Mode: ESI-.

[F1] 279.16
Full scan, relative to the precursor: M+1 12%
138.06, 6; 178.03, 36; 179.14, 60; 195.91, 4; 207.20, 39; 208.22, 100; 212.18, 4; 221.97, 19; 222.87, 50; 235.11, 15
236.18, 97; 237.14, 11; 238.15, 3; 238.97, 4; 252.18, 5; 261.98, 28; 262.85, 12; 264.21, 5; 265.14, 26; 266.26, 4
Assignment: Tentative composition C16H23O4-. This scan alone may not settle the call. It comes off at 4647 s. CE 35.

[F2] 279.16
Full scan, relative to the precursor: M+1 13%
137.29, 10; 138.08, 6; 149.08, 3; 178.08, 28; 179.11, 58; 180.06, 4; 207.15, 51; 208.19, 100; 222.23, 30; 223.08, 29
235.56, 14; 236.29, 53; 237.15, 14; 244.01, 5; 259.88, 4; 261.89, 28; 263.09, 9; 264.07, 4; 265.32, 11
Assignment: Tentative composition C16H23O4-. This scan alone may not settle the call. It comes off at 4650 s. CE 35.

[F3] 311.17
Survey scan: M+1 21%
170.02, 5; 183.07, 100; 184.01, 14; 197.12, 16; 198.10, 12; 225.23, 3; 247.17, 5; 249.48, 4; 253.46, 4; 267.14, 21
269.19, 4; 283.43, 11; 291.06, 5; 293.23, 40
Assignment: Tentative composition C17H27O3S-. The call may need more than this one scan. It comes off at 4651 s. CE 35.

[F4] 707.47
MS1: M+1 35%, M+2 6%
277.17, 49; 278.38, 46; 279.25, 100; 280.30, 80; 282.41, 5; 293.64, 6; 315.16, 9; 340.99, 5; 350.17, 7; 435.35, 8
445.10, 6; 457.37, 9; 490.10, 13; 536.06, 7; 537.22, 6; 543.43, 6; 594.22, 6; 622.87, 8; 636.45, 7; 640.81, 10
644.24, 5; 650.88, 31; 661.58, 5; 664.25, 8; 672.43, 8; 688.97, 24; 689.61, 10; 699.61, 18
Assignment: Tentative composition C40H68O8P-. The call may need more than this one scan. It comes off at 4654 s. CE 35.

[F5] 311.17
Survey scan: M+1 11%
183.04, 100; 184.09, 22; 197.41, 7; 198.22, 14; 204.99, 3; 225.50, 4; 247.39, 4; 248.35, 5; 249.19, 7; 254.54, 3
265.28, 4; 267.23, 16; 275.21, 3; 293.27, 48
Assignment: Tentative composition C17H27O3S-. The call may need more than this one scan. It comes off at 4661 s. CE 35.

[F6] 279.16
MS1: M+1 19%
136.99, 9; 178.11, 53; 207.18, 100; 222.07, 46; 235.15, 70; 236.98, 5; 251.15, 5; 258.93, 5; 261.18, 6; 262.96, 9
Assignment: Tentative composition C16H23O4-. This scan alone may not settle the call. It comes off at 4663 s. CE 35.

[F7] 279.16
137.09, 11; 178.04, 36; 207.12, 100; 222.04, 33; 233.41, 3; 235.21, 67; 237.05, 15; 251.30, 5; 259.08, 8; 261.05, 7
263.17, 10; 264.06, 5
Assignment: Tentative composition C16H23O4-. This scan alone may not settle the call. It comes off at 4666 s. CE 35.

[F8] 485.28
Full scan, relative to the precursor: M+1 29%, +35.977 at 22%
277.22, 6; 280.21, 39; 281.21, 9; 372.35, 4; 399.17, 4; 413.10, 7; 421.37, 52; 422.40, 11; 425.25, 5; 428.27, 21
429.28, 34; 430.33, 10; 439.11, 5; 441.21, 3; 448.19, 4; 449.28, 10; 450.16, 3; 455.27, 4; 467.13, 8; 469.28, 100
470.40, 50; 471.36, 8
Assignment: Tentative composition C29H42O4P-. The call may need more than this one scan. It comes off at 4670 s. CE 35.

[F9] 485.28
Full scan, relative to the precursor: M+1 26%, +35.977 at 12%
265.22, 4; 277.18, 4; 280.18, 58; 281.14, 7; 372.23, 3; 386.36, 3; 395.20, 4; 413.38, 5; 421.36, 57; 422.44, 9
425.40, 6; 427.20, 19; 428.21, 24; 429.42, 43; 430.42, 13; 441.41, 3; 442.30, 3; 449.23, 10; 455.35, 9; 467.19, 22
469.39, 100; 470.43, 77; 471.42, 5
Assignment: Tentative composition C29H42O4P-. The call may need more than this one scan. It comes off at 4673 s. CE 35.

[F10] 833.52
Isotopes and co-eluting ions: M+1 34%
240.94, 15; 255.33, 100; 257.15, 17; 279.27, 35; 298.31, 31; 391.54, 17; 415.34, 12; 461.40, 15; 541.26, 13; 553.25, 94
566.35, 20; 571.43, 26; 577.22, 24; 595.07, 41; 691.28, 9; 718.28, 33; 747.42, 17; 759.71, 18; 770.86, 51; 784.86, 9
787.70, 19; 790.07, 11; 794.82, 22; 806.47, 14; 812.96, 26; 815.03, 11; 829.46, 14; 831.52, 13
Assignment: Tentative composition C43H78O13P-. The call may need more than this one scan. It comes off at 4674 s. CE 35.

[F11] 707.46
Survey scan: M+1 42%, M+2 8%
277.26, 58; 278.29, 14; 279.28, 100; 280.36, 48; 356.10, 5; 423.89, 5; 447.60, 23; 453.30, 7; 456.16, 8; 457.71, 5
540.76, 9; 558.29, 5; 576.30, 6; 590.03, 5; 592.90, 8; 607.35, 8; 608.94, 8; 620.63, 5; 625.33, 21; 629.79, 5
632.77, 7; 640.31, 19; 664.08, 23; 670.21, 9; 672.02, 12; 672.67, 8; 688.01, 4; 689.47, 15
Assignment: Tentative composition C40H68O8P-. The call may need more than this one scan. It comes off at 4680 s. CE 35.

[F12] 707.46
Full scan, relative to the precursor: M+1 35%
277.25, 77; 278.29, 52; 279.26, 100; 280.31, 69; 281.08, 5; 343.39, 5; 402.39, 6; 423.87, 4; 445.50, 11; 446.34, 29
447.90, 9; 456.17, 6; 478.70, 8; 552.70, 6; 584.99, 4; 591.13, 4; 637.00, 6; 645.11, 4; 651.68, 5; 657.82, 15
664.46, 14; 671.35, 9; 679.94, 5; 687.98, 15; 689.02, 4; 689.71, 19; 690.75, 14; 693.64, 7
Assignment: Tentative composition C40H68O8P-. The call may need more than this one scan. It comes off at 4684 s. CE 35.

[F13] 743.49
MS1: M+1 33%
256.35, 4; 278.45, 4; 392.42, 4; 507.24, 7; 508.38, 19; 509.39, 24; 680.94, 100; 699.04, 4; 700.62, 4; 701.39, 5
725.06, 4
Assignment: Tentative composition C40H72O10P-. This scan alone may not settle the call. It comes off at 4684 s. CE 35.

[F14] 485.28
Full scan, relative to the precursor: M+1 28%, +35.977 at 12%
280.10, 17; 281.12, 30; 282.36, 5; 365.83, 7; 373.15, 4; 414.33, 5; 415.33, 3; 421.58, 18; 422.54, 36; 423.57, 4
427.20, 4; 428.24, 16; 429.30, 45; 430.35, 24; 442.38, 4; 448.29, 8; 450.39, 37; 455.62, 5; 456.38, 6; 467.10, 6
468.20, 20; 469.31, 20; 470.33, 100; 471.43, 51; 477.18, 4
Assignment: Tentative composition C29H42O4P-. The call may need more than this one scan. It comes off at 4697 s. CE 35.

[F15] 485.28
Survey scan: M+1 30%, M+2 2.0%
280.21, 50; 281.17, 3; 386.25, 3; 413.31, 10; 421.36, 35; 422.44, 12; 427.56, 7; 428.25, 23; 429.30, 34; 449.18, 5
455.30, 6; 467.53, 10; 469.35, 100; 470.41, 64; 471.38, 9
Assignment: Tentative composition C29H42O4P-. The call may need more than this one scan. It comes off at 4699 s. CE 35.

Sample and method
Acquired on: LTQ-FT (Thermo Fisher Scientific)
Sample: blank or medium control
Title: LC-MS analysis of parsley
